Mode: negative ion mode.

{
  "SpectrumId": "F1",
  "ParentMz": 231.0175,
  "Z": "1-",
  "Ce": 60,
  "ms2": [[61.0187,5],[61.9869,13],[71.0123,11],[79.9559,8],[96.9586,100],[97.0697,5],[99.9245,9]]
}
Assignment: Reads as inorganic or metal-containing ion. It comes off at 1.6 min.

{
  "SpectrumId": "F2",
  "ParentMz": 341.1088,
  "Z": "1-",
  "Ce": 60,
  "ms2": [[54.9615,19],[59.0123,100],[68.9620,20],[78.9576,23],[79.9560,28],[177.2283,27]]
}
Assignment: Ion formula probably C12H21O11-. Much of the strong signal is not assigned to this ion. It comes off at 1.7 min.

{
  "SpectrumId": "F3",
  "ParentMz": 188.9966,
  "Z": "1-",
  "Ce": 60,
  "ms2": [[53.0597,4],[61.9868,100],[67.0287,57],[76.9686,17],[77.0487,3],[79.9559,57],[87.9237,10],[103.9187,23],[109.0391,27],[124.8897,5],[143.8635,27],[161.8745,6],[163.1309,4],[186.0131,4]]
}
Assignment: Reads as inorganic or metal-containing ion. It comes off at 1.7 min.

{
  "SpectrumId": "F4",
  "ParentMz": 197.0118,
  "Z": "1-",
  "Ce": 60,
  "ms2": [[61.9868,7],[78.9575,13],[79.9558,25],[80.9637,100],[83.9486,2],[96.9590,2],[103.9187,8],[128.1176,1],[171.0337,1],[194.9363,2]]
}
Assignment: Reads as inorganic or metal-containing ion. It comes off at 1.6 min.

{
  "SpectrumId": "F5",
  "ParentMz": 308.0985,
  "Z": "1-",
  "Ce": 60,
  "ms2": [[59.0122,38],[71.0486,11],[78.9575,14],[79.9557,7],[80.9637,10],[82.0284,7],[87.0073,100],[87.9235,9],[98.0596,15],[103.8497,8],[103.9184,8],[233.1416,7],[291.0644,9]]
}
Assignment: The ion is C11H18NO9-. It comes off at 1.6 min.

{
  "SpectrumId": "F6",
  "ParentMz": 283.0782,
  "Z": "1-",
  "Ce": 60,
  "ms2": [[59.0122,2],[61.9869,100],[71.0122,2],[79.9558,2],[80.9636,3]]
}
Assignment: Reads as inorganic or metal-containing ion. It comes off at 1.8 min.

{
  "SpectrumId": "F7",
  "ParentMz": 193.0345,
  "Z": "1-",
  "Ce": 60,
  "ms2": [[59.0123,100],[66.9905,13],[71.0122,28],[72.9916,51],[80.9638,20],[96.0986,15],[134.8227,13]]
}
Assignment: Ion C6H9O7-, likely [M-H]- of C6H10O7; structure open. Much of the strong signal is not assigned to this ion. It comes off at 1.5 min.

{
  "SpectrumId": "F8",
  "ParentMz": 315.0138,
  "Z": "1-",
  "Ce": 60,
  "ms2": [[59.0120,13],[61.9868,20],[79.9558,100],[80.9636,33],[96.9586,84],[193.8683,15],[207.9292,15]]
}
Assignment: Reads as inorganic or metal-containing ion. It comes off at 1.6 min.

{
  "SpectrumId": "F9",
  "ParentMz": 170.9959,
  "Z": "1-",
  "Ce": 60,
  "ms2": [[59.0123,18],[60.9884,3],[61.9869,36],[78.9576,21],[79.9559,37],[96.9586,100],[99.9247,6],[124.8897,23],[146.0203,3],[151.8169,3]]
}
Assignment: Reads as inorganic or metal-containing ion. It comes off at 1.6 min.

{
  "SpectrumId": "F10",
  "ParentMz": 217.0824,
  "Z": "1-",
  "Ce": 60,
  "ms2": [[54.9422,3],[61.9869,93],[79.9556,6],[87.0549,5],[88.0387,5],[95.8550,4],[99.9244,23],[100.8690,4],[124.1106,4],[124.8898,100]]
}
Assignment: Reads as inorganic or metal-containing ion. It comes off at 1.8 min.

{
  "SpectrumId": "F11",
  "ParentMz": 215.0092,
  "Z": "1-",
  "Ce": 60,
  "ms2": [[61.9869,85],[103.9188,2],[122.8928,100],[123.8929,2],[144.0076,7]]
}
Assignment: Reads as inorganic or metal-containing ion. The spectrum may be mixed. It comes off at 1.9 min.

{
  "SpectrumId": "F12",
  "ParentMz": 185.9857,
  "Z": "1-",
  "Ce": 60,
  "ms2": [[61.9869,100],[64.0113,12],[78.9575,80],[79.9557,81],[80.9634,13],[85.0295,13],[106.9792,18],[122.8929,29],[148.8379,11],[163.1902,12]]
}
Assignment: Reads as inorganic or metal-containing ion. It comes off at 1.5 min.

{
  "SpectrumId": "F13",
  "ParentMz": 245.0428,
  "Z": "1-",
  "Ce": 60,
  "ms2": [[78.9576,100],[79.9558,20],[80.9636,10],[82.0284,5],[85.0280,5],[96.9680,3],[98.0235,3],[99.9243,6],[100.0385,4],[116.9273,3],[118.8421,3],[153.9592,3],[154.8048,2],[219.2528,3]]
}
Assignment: Reads as inorganic or metal-containing ion. It comes off at 1.6 min.

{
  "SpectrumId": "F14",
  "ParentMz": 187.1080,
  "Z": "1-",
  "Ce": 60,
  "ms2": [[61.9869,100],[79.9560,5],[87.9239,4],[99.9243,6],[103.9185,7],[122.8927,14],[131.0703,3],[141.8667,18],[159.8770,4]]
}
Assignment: Reads as inorganic or metal-containing ion. It comes off at 1.8 min.

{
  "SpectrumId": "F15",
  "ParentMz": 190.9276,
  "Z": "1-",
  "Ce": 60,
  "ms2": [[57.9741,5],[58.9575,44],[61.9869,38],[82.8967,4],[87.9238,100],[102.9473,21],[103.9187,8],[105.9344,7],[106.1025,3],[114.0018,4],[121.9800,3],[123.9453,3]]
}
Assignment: Reads as inorganic or metal-containing ion. It comes off at 1.9 min.

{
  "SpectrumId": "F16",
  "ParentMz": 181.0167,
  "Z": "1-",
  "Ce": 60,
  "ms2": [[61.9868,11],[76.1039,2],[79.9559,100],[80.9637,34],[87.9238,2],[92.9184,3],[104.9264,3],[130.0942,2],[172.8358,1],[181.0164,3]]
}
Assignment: Reads as inorganic or metal-containing ion. It comes off at 1.7 min.

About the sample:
Organism: Rattus norvegicus
Mass spectrometer: Thermo Q Exactive Orbitrap
Preparation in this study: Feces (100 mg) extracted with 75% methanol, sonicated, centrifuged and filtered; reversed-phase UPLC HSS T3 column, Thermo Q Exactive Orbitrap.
Sample metadata: treatment: Rhododendron molle extract; dose: 0.315 g/kg body weight; health: CCl4-induced liver fibrosis; material: feces; time: 2 weeks
Dataset: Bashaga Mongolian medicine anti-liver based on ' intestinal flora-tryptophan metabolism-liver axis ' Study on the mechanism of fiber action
